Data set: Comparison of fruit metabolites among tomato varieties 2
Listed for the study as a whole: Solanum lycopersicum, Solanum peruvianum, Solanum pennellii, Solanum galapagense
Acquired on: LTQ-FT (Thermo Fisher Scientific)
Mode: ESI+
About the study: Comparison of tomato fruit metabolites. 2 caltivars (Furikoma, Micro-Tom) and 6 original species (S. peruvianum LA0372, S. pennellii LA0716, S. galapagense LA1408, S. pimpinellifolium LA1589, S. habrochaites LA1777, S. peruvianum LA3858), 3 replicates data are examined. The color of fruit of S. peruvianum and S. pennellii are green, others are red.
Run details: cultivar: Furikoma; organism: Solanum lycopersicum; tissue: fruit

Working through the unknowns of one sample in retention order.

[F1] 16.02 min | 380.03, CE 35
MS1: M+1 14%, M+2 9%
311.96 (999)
Likely inorganic or metal-containing ion. This scan alone may not settle the call.

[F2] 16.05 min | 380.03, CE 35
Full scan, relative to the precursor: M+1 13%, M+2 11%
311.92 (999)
Likely inorganic or metal-containing ion. This scan alone may not settle the call.

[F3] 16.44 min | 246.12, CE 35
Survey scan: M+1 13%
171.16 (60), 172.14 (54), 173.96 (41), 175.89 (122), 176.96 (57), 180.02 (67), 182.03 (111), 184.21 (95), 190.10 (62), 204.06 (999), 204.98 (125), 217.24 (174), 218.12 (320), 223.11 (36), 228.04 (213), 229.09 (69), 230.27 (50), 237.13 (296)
Tentative composition C13H16N3O2+. This scan alone may not settle the call.

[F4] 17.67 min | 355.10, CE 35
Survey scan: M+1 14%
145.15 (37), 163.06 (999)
[M+H]+ of C16H18O9; probably Chlorogenic Acid, O=C(C=Cc1ccc(O)c(O)c1)OC1CC(O)(C(=O)O)CC(O)C1O or a near isomer. This scan alone may not settle the call.
Ranked candidates for C16H18O9 [M+H]+: Chlorogenic Acid, O=C(C=Cc1ccc(O)c(O)c1)OC1CC(O)(C(=O)O)CC(O)C1O 43%; Cryptochlorogenic acid, O=C(C=Cc1ccc(O)c(O)c1)OC1C(O)CC(O)(C(=O)O)CC1O 10%; 1-Caffeoylquinic acid, O=C(C=Cc1ccc(O)c(O)c1)OC1(C(=O)O)CC(O)C(O)C(O)C1 8%; O=C(C=Cc1ccc(O)c(O)c1)OC1CC(O)C(C(=O)O)C(O)C1O 3%; O=C(C=Cc1ccc(O)c(O)c1)OC(=O)C1(O)CC(O)C(O)C(O)C1 3%; not listed 33%

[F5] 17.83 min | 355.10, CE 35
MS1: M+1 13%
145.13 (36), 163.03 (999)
Ion formula C16H19O9+; adduct and structure open. This scan alone may not settle the call.

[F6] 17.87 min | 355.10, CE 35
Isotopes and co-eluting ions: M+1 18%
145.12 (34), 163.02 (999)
Ion formula C16H19O9+; adduct and structure open. This scan alone may not settle the call.

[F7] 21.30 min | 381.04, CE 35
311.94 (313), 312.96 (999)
Likely inorganic or metal-containing ion.

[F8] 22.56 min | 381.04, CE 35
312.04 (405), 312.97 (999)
Likely inorganic or metal-containing ion. This scan alone may not settle the call.

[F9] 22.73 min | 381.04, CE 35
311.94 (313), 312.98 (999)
Likely inorganic or metal-containing ion.

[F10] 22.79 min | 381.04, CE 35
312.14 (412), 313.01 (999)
Likely inorganic or metal-containing ion. This scan alone may not settle the call.

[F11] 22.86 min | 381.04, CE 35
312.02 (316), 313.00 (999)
Likely inorganic or metal-containing ion. This scan alone may not settle the call.

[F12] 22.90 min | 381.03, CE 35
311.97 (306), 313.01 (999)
Likely inorganic or metal-containing ion. This scan alone may not settle the call.

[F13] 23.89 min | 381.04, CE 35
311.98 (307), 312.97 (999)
Likely inorganic or metal-containing ion. This scan alone may not settle the call.

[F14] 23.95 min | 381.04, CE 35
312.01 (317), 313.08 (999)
Likely inorganic or metal-containing ion. This scan alone may not settle the call.

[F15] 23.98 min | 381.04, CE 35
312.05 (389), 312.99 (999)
Likely inorganic or metal-containing ion. This scan alone may not settle the call.

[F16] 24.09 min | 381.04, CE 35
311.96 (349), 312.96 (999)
Likely inorganic or metal-containing ion. This scan alone may not settle the call.

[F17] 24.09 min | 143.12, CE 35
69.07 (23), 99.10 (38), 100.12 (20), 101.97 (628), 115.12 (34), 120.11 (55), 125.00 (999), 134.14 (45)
Ion formula C7H15N2O+; adduct and structure open. This scan alone may not settle the call.

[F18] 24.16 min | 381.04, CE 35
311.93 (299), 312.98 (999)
Likely inorganic or metal-containing ion. This scan alone may not settle the call.

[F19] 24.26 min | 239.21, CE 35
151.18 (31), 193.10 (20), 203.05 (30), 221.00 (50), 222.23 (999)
Tentative composition C14H27N2O+. This scan alone may not settle the call.

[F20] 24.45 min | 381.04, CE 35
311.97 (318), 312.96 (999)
Likely inorganic or metal-containing ion. This scan alone may not settle the call.

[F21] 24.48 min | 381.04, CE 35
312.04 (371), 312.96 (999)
Likely inorganic or metal-containing ion.

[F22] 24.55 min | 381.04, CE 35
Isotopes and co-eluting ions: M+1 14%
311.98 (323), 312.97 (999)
Likely inorganic or metal-containing ion. This scan alone may not settle the call.

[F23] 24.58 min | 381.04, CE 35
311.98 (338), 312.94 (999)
Likely inorganic or metal-containing ion. This scan alone may not settle the call.

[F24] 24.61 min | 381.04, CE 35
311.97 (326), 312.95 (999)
Likely inorganic or metal-containing ion. This scan alone may not settle the call.

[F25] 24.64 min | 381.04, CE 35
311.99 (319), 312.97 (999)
Likely inorganic or metal-containing ion. This scan alone may not settle the call.
